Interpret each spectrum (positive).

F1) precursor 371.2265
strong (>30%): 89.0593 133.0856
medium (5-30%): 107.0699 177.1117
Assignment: Tentatively Octaethylene glycol, OCCOCCOCCOCCOCCOCCOCCOCCO (C16H34O9, [M+H]+). Class: Organooxygen compounds. Estimated probability 0.57. RT = 3.2 min.
Fragment ions: m/z 89.0593 C4H9O2+; m/z 107.0699 C4H11O3+; m/z 133.0856 C6H13O3+; m/z 177.1117 C8H17O4+ (C8H18O5 lost)
Candidates for C16H34O9 [M+H]+, with the chance of each: Octaethylene glycol, OCCOCCOCCOCCOCCOCCOCCOCCO 0.57; something else 0.43

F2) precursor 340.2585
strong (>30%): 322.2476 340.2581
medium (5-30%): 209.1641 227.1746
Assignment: Likely O=C1CCCCCNC(=O)CCCCCNC(=O)CCCCCN1 (C18H33N3O3, [M+H]+). Class: Lactams. Estimated probability 0.75. RT = 3.3 min.
Fragment ions: m/z 209.1641 C12H21N2O+ (C6H13NO2 lost); m/z 227.1746 C12H23N2O2+ (C6H11NO lost); m/z 322.2476 C18H32N3O2+ (H2O lost); m/z 340.2581 precursor
Candidates for C18H33N3O3 [M+H]+, with the chance of each: O=C1CCCCCNC(=O)CCCCCNC(=O)CCCCCN1 0.75; something else 0.25

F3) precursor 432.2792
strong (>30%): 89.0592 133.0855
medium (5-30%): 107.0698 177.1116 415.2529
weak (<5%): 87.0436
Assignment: Likely Nonaethylene glycol, OCCOCCOCCOCCOCCOCCOCCOCCOCCO (C18H38O10, [M+NH4]+). Class: Organooxygen compounds. Estimated probability 0.88. RT = 3.4 min.
Fragment ions: m/z 87.0436 C4H7O2+; m/z 89.0592 C4H9O2+ (piece *CCOCCO); m/z 107.0698 C4H11O3+ (piece *OCCOCCO); m/z 133.0855 C6H13O3+ (piece *CCOCCOCCO); m/z 177.1116 C8H17O4+ (piece *CCOCCOCCOCCO); m/z 415.2529 C18H39O10+ (NH3 lost)
Candidates for C18H38O10 [M+NH4]+, with the chance of each: Nonaethylene glycol, OCCOCCOCCOCCOCCOCCOCCOCCOCCO 0.88; something else 0.12

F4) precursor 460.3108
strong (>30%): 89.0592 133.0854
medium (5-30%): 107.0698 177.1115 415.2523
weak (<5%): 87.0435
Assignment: Tentatively PEG-10EO, CCOCCOCCOCCOCCOCCOCCOCCOCCOCCO (C20H42O10, [M+NH4]+). Class: Organooxygen compounds. Estimated probability 0.54. RT = 3.4 min.
Fragment ions: m/z 87.0435 C4H7O2+; m/z 89.0592 C4H9O2+; m/z 107.0698 C4H11O3+; m/z 133.0854 C6H13O3+; m/z 177.1115 C8H17O4+; m/z 415.2523 C18H39O10+ (C2H7N lost)
Candidates for C20H42O10 [M+NH4]+, with the chance of each: PEG-10EO, CCOCCOCCOCCOCCOCCOCCOCCOCCOCCO 0.54; something else 0.46

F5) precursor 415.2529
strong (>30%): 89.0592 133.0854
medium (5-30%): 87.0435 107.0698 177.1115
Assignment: Tentatively Nonaethylene glycol, OCCOCCOCCOCCOCCOCCOCCOCCOCCO (C18H38O10, [M+H]+). Class: Organooxygen compounds. Estimated probability 0.59. RT = 3.5 min.
Fragment ions: m/z 87.0435 C4H7O2+; m/z 89.0592 C4H9O2+; m/z 107.0698 C4H11O3+; m/z 133.0854 C6H13O3+; m/z 177.1115 C8H17O4+
Candidates for C18H38O10 [M+H]+, with the chance of each: Nonaethylene glycol, OCCOCCOCCOCCOCCOCCOCCOCCOCCO 0.59; something else 0.41

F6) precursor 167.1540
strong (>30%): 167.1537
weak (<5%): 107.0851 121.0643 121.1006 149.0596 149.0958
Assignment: Ion formula C10H19N2+; adduct and structure open. This scan alone may not settle the call. RT = 3.5 min

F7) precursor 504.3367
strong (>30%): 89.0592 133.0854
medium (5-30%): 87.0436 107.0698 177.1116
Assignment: Tentatively CCOCCOCCOCCOCCOCCOCCOCCOCCOCCOCCO (C22H46O11, [M+NH4]+). Class: Organooxygen compounds. Estimated probability 0.64. RT = 3.6 min.
Fragment ions: m/z 87.0436 C4H7O2+; m/z 89.0592 C4H9O2+; m/z 107.0698 C4H11O3+; m/z 133.0854 C6H13O3+; m/z 177.1116 C8H17O4+
Candidates for C22H46O11 [M+NH4]+, with the chance of each: CCOCCOCCOCCOCCOCCOCCOCCOCCOCCOCCO 0.64; OCCOCCOCCOCCOCCCCOCCOCCOCCOCCOCCO 0.03; something else 0.33

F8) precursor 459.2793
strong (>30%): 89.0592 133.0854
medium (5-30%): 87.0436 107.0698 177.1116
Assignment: Likely decaethylene glycol, OCCOCCOCCOCCOCCOCCOCCOCCOCCOCCO (C20H42O11, [M+H]+). Class: Organooxygen compounds. Estimated probability 0.72. RT = 3.7 min.
Fragment ions: m/z 87.0436 C4H7O2+; m/z 89.0592 C4H9O2+ (piece *CCOCCO); m/z 107.0698 C4H11O3+ (piece *OCCOCCO); m/z 133.0854 C6H13O3+ (piece *CCOCCOCCO); m/z 177.1116 C8H17O4+ (piece *CCOCCOCCOCCO)
Candidates for C20H42O11 [M+H]+, with the chance of each: decaethylene glycol, OCCOCCOCCOCCOCCOCCOCCOCCOCCOCCO 0.72; something else 0.28

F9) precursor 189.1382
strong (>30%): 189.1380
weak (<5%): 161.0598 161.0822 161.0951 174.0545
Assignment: Ion formula probably C12H17N2+. RT = 4.0 min

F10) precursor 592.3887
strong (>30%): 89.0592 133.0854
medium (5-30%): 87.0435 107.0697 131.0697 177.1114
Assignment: Likely formula C26H54O13 ([M+NH4]+, ion C26H58NO13+). Class: Organooxygen compounds. Estimated probability 0.77. RT = 4.0 min.
Fragment ions: m/z 87.0435 C4H7O2+; m/z 89.0592 C4H9O2+; m/z 107.0697 C4H11O3+; m/z 131.0697 C6H11O3+; m/z 133.0854 C6H13O3+; m/z 177.1114 C8H17O4+
Candidates for C26H54O13 [M+NH4]+, with the chance of each: CCOCCOCCOCCOCCOCCOCCOCCOCCOCCOCCOCCOCCO 0.43; OCCOCCOCCOCCOCCOCCCCOCCOCCOCCOCCOCCOCCO 0.05; something else 0.52

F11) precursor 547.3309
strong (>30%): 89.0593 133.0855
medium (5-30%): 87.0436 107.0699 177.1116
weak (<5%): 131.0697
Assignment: Likely dodecaethylene glycol, OCCOCCOCCOCCOCCOCCOCCOCCOCCOCCOCCOCCO (C24H50O13, [M+H]+). Class: Organooxygen compounds. Estimated probability 0.84. RT = 4.0 min.
Fragment ions: m/z 87.0436 C4H7O2+; m/z 89.0593 C4H9O2+ (piece *CCOCCO); m/z 107.0699 C4H11O3+ (piece *OCCOCCO); m/z 131.0697 C6H11O3+; m/z 133.0855 C6H13O3+ (piece *CCOCCOCCO); m/z 177.1116 C8H17O4+ (piece *CCOCCOCCOCCO)
Candidates for C24H50O13 [M+H]+, with the chance of each: dodecaethylene glycol, OCCOCCOCCOCCOCCOCCOCCOCCOCCOCCOCCOCCO 0.84; something else 0.16

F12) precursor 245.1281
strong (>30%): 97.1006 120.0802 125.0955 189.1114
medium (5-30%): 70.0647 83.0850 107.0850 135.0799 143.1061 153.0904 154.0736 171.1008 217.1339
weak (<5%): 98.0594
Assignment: Mass differences fit CO to 217.1339. Small ions: 143.1061 C8H15O2+, 135.0799 C9H11O+, 125.0955 C8H13O+, 120.0802 C8H10N+, 107.0850 C8H11+, 97.1006 C7H13+, 83.0850 C6H11+, 70.0647 C4H8N+. Commonly read as 120.0802 (phenylalanine immonium), 70.0647 (proline immonium), though other structures fit. RT = 4.1 min

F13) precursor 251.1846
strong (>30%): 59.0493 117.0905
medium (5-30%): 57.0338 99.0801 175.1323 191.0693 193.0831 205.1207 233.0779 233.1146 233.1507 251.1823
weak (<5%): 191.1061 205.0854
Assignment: Tentatively Tetrapropylene glycol, CC(O)COC(C)COC(C)COC(C)CO or a related isomer (C12H26O5, [M+H]+). Class: Organooxygen compounds. Estimated probability 0.50. RT = 4.2 min.
Fragment ions: m/z 57.0338 C3H5O+ (C9H22O4 lost); m/z 59.0493 C3H7O+ (C9H20O4 lost); m/z 99.0801 C6H11O+ (C6H16O4 lost); m/z 117.0905 C6H13O2+ (C6H14O3 lost); m/z 175.1323 C9H19O3+ (C3H8O2 lost); m/z 251.1823 precursor
Candidates for C12H26O5 [M+H]+, with the chance of each: Tetrapropylene glycol, CC(O)COC(C)COC(C)COC(C)CO 0.26; CC(O)COCC(C)OC(C)COCC(C)O 0.11; something else 0.63

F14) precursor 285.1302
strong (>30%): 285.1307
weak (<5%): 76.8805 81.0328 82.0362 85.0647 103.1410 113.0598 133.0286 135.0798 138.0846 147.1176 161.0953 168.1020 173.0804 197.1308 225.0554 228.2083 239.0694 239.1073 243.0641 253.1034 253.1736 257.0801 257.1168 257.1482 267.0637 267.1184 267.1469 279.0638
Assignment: Mass differences fit H2O to 267.1184, CH4O to 253.1034. Small ions: 135.0798 C9H11O+, 113.0598 C6H9O2+, 85.0647 C5H9O+. RT = 4.4 min

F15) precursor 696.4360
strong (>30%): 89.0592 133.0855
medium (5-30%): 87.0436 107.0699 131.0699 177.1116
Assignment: Likely HO-PEG15-OH, OCCOCCOCCOCCOCCOCCOCCOCCOCCOCCOCCOCCOCCOCCOCCO (C30H62O16, [M+NH4]+). Class: Organooxygen compounds. Estimated probability 0.89. RT = 4.4 min.
Fragment ions: m/z 87.0436 C4H7O2+; m/z 89.0592 C4H9O2+ (piece *CCOCCO); m/z 107.0699 C4H11O3+ (piece *OCCOCCO); m/z 131.0699 C6H11O3+; m/z 133.0855 C6H13O3+ (piece *CCOCCOCCO); m/z 177.1116 C8H17O4+ (piece *CCOCCOCCOCCO)
Candidates for C30H62O16 [M+NH4]+, with the chance of each: HO-PEG15-OH, OCCOCCOCCOCCOCCOCCOCCOCCOCCOCCOCCOCCOCCOCCOCCO 0.89; something else 0.11

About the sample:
Source given for the study: environmental samples
Acquired on: LTQ Orbitrap Elite
Study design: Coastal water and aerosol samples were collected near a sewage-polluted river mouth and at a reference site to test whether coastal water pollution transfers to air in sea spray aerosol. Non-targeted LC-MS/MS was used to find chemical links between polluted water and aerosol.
Sample metadata: material: sea spray aerosol on filter
Project: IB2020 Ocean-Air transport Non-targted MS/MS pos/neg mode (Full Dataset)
